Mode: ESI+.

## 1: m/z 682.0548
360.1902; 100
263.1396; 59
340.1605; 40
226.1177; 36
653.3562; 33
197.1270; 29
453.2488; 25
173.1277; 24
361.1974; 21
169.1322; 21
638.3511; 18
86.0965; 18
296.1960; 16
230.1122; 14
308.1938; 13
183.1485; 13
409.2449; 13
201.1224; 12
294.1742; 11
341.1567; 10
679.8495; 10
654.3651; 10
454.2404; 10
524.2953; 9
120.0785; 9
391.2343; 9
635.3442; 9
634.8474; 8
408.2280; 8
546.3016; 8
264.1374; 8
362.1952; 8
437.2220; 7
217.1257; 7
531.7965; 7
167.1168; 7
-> Small ions: 86.0965 C5H12N+. Formula: undetermined. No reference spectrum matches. Retention time: 2.9 min.

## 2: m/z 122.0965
105.0707; 100 = C8H9+ loss of NH3
122.0955; 51 = precursor
79.0565; 13
106.0702; 10
90.9519; 9
114.9648; 9
99.9432; 8
-> The ion is C8H12N+. This scan alone may not settle the call. Retention time: 4.9 min.

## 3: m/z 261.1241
120.0804; 100 = C8H10N+ loss of C6H7NO3
261.1239; 86 = precursor
116.0699; 35 = C5H10NO2+ loss of C9H7NO
215.1179; 31 = C13H15N2O+ loss of CH2O2
187.1232; 25 = C12H15N2+ loss of C2H2O3
233.1306; 16
170.0697; 13 = C7H10N2O3+•
160.1109; 11 = C11H14N+ loss of C3H3NO3
103.0528; 9
86.0582; 9
91.0566; 8
121.0849; 7
114.0563; 6
86.0944; 5
129.1035; 5
216.1171; 5
243.1107; 4
84.0783; 4
170.0984; 4
131.0483; 3
158.0947; 3
169.0808; 3
188.1266; 3
-> [M+H]+ of C14H16N2O3; probably cyclo(-L-Phe-D-6-Hyp), O=C1C(Cc2ccccc2)N=C(O)C2(O)CCCN12 or a near isomer. Retention time: 2.3 min.
Possible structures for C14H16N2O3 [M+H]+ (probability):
cyclo(Phe-4-Hyp), O=C1C(Cc2ccccc2)N=C(O)C2CC(O)CN12: 0.30
cyclo(-L-Phe-D-6-Hyp), O=C1C(Cc2ccccc2)N=C(O)C2(O)CCCN12: 0.22
O=C1NC(Cc2ccccc2)C(=O)N2CCC(O)C12: 0.08
3S-hydroxylcyclo(S-Pro-S-Phe), O=C1NC(Cc2ccccc2)C(=O)N2C(O)CCC12: 0.06
none of these: 0.34

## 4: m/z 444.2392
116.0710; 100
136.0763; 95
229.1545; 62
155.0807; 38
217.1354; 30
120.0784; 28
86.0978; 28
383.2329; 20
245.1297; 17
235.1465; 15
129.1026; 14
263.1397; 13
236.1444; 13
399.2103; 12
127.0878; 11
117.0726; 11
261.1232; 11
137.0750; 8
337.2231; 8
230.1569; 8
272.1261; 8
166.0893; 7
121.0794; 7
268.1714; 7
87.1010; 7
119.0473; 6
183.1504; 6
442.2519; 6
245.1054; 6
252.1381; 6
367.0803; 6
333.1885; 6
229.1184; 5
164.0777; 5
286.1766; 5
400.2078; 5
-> Small ions: 136.0763 C8H10NO+, 127.0878 C6H11N2O+, 116.0710 C5H10NO2+. Formula: undetermined. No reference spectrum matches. Retention time: 2.8 min.

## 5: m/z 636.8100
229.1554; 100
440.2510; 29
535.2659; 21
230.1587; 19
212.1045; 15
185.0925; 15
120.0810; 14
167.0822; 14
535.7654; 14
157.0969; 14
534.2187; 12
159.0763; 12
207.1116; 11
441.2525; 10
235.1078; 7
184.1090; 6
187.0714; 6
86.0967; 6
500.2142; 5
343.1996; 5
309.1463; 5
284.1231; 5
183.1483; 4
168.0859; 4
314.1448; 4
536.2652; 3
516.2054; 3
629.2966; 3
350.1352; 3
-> Small ions: 120.0810 C8H10N+, 86.0967 C5H12N+. Formula: undetermined. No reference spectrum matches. Retention time: 2.7 min.

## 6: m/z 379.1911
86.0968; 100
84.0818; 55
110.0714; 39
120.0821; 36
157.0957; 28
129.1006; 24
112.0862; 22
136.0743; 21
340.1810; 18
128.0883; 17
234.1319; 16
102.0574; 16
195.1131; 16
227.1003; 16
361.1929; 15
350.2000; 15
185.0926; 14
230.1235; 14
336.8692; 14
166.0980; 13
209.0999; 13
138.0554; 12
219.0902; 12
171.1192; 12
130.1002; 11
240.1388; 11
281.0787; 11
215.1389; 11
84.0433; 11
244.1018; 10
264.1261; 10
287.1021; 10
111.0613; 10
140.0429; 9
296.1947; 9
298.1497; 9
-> Small ions: 86.0968 C5H12N+, 84.0818 C5H10N+. Formula: undetermined. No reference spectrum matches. Retention time: 2.3 min.

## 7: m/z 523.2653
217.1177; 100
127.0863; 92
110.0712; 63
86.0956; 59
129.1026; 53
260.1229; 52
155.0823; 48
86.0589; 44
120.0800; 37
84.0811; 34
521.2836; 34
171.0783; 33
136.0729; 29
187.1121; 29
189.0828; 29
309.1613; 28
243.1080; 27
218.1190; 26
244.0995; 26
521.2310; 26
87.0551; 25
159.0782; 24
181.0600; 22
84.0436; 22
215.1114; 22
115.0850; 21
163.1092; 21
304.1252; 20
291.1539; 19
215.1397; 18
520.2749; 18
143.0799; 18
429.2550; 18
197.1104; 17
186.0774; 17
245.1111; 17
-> Small ions: 87.0551 C3H7N2O+, 86.0956 C5H12N+, 86.0589 C4H8NO+, 84.0811 C5H10N+. Formula: undetermined. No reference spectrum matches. Retention time: 2.2 min.

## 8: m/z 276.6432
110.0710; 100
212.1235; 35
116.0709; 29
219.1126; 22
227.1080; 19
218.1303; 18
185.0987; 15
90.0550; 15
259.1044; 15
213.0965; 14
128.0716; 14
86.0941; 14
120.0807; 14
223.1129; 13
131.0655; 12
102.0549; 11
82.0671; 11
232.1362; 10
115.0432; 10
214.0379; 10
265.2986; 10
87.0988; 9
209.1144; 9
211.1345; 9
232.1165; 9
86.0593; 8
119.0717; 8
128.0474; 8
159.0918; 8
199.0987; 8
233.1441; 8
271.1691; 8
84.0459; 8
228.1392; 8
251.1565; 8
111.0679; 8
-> Formula: undetermined. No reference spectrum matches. Retention time: 1.6 min.

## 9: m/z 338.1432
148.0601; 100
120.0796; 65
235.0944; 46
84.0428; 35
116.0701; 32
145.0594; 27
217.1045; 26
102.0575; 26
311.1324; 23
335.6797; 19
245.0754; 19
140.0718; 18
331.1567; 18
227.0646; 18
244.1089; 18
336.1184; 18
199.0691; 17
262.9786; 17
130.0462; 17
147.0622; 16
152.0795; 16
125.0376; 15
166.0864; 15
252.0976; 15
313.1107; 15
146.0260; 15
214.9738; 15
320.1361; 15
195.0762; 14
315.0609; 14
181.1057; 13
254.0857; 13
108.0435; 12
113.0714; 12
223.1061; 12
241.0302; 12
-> Losses from the precursor: HCN to 311.1324. Small ions: 116.0701 C5H10NO2+, 113.0714 C5H9N2O+. Formula: undetermined. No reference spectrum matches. Retention time: 1.1 min.

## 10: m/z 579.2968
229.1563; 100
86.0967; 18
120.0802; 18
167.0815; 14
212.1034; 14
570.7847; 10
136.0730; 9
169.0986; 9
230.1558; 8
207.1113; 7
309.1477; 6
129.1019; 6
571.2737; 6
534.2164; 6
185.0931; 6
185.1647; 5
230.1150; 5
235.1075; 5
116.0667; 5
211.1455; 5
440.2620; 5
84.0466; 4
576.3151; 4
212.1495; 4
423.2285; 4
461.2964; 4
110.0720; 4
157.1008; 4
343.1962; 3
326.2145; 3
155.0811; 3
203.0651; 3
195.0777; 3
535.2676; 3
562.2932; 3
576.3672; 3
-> Small ions: 120.0802 C8H10N+, 86.0967 C5H12N+. Formula: undetermined. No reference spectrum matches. Retention time: 2.7 min.

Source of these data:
Source given for the study: Homo sapiens
Acquired on: maXis
Extract: SPE, 100% methanol elution
Strain: Gardnerella vaginalis JCP8017B
Material: culture supernatant
Setting: anaerobic
Medium: reinforced clostridial medium
Method: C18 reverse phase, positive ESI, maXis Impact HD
Study: HMP cultures full set
